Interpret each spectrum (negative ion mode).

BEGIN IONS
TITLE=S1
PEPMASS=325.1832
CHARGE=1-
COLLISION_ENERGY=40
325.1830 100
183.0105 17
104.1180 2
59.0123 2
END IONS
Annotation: Tentative composition C18H29O3S-. Elutes at 12.1 min.

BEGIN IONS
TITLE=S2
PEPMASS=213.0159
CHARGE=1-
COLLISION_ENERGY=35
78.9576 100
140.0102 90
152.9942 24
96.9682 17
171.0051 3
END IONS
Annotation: Tentative composition C5H10O7P-. A better scan would help confirm this. Some main peaks are unassigned, so the spectrum may be mixed. The spectrum may be mixed. Elutes at 7.5 min.

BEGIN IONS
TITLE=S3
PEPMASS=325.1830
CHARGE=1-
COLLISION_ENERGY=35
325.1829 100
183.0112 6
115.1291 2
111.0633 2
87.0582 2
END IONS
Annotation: Tentative composition C18H29O3S-. Elutes at 3.7 min.
Possible structures for C18H30O3S [M-H]- (probability): Dodecylbenzenesulfonic acid, CCCCCCCCCCCCc1ccc(S(=O)(=O)O)cc1 0.30 | other 0.70

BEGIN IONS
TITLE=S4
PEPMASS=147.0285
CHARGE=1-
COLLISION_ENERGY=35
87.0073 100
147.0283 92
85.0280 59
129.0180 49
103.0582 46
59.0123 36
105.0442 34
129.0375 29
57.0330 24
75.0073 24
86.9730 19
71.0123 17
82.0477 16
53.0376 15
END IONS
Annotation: Neutral losses: H2O to 129.0180, C2H4O2 to 87.0073. Formula: undetermined. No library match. Elutes at 9.3 min.

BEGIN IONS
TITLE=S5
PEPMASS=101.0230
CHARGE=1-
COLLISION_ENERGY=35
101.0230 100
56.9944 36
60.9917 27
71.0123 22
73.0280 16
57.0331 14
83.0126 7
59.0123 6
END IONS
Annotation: Neutral losses: H2O to 83.0126, CO to 73.0280, CH2O to 71.0123, CO2 to 57.0331. Formula: undetermined. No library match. Elutes at 8.0 min.

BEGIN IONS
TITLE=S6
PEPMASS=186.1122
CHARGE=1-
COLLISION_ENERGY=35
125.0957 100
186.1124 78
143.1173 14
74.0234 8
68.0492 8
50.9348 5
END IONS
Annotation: Composition C9H16NO3-; not identified further. A better scan would help confirm this. Elutes at 2.6 min.

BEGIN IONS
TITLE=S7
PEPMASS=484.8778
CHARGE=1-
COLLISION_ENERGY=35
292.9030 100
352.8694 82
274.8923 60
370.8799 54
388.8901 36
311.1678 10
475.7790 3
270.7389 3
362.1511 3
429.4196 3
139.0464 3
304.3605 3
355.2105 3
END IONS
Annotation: Reads as inorganic or metal-containing ion. Elutes at 19.2 min.

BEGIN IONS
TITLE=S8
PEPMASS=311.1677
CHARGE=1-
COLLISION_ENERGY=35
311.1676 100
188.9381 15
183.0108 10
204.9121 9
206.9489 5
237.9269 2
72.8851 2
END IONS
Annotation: Tentative composition C17H27O3S-. Elutes at 2.7 min.

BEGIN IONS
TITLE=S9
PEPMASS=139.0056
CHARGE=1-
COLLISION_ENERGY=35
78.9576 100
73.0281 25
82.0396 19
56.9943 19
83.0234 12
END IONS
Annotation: Reads as inorganic or metal-containing ion. A better scan would help confirm this. The spectrum may be mixed. Elutes at 14.8 min.

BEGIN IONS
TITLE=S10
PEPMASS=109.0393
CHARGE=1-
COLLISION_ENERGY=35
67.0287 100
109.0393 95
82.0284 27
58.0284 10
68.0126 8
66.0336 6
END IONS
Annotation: Neutral losses: HCN to 82.0284, C2H2O to 67.0287. Formula: undetermined. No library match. Elutes at 3.6 min.

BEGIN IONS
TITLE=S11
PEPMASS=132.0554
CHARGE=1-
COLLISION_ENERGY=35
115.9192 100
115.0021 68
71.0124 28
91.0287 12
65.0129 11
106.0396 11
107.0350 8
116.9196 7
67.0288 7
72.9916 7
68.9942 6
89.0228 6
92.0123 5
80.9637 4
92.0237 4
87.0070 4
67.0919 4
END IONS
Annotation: Tentative composition C7H6N3-. This spectrum alone may not be enough to confirm it. Some main peaks are unassigned, so the spectrum may be mixed. Elutes at 10.2 min.

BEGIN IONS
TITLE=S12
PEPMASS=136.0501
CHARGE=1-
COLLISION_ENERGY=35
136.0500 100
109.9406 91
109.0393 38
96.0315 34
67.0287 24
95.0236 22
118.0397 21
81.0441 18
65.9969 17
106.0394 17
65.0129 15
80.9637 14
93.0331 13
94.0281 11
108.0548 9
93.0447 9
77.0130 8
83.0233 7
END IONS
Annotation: Neutral losses: H2O to 118.0397, HCN to 109.0393, CO to 108.0548, CH2O to 106.0394. Formula: undetermined. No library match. Elutes at 17.9 min.

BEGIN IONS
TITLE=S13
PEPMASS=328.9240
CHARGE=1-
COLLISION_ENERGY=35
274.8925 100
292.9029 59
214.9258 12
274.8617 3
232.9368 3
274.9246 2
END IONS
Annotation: Reads as inorganic or metal-containing ion. Elutes at 15.2 min.

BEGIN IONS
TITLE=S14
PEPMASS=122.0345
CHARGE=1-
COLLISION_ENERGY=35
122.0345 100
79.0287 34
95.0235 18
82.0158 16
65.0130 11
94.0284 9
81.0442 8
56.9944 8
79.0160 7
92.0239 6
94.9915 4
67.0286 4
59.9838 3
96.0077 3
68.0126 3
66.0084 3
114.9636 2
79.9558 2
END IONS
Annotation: Neutral losses: HCN to 95.0235, CH2O to 92.0239, HNCO to 79.0287. Formula: undetermined. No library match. Elutes at 22.5 min.

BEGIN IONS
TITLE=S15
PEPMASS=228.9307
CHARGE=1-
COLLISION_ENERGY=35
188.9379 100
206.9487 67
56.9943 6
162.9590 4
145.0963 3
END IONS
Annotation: Reads as inorganic or metal-containing ion. Elutes at 13.7 min.

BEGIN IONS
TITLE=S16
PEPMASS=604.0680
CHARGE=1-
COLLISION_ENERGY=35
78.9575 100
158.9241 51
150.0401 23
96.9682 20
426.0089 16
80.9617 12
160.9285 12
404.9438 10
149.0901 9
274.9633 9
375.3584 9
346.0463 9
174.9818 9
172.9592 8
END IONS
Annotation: Composition C16H24N5O16P2-; not identified further. A better scan would help confirm this. Some main peaks are unassigned, so the spectrum may be mixed. Elutes at 10.3 min.

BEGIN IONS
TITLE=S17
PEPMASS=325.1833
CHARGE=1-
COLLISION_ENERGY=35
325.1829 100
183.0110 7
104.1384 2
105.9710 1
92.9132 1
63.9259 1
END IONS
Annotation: Tentative composition C18H29O3S-. Elutes at 15.3 min.
Possible structures for C18H30O3S [M-H]- (probability): Dodecylbenzenesulfonic acid, CCCCCCCCCCCCc1ccc(S(=O)(=O)O)cc1 0.30 | other 0.70

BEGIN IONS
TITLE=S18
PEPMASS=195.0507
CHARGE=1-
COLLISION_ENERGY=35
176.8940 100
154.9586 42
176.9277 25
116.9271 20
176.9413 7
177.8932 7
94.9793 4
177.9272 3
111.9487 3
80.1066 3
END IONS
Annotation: Reads as inorganic or metal-containing ion. The spectrum may be mixed. Elutes at 21.3 min.

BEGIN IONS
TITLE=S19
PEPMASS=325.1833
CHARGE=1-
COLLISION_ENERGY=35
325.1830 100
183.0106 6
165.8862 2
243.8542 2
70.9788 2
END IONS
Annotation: Tentative composition C18H29O3S-. Elutes at 14.6 min.

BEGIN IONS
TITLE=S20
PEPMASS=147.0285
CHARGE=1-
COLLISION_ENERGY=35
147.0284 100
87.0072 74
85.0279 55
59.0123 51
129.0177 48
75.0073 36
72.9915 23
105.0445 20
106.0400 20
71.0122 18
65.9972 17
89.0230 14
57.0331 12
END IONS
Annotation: Neutral losses: H2O to 129.0177, C2H4O2 to 87.0072. Formula: undetermined. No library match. Elutes at 8.9 min.

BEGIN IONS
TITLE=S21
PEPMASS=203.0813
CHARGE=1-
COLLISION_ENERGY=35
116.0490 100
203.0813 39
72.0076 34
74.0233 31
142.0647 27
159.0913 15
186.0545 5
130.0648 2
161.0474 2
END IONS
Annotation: Neutral losses: CO2 to 159.0913. Tentative composition C11H11N2O2-. This spectrum alone may not be enough to confirm it. Some main peaks are unassigned, so the spectrum may be mixed. Elutes at 4.6 min.

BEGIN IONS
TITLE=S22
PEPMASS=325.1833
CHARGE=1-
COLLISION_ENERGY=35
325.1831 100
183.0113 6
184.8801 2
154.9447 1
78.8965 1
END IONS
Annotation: C18H29O3S-; most likely C18H30O3S as [M-H]-. No structure assigned. Elutes at 16.3 min.
Possible structures for C18H30O3S [M-H]- (probability): Dodecylbenzenesulfonic acid, CCCCCCCCCCCCc1ccc(S(=O)(=O)O)cc1 0.30 | 4-dodecan-3-ylbenzenesulfonic acid, CCCCCCCCCC(CC)c1ccc(S(=O)(=O)O)cc1 0.07 | 2-dodecylbenzenesulfonic acid, CCCCCCCCCCCCc1ccccc1S(=O)(=O)O 0.04 | other 0.59

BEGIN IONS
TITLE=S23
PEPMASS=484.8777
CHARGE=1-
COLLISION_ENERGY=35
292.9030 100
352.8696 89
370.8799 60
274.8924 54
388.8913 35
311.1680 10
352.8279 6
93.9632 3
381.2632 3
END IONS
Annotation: Reads as inorganic or metal-containing ion. Elutes at 19.8 min.

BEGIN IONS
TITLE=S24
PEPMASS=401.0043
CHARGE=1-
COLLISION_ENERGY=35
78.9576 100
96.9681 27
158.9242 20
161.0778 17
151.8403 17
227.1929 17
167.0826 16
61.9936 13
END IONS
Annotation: Reads as inorganic or metal-containing ion. Elutes at 8.0 min.

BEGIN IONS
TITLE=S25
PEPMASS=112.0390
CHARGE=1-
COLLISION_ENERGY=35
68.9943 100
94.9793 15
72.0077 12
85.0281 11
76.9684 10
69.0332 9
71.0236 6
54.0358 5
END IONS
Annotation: Formula: undetermined. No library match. The spectrum may be mixed. Elutes at 12.2 min.

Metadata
Species: Mus musculus
MS platform: Thermo Q Exactive Orbitrap
Preparation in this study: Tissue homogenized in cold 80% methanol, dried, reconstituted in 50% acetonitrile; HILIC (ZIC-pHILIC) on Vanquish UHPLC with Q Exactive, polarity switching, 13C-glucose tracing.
Sample metadata: method: HILIC, polarity switching, 13C-glucose tracing; material: placenta; genotype: Akita (diabetic dam); chromatography: HILIC; SeQuant ZIC-HILIC (150 x 2.1mm,5um)
Title: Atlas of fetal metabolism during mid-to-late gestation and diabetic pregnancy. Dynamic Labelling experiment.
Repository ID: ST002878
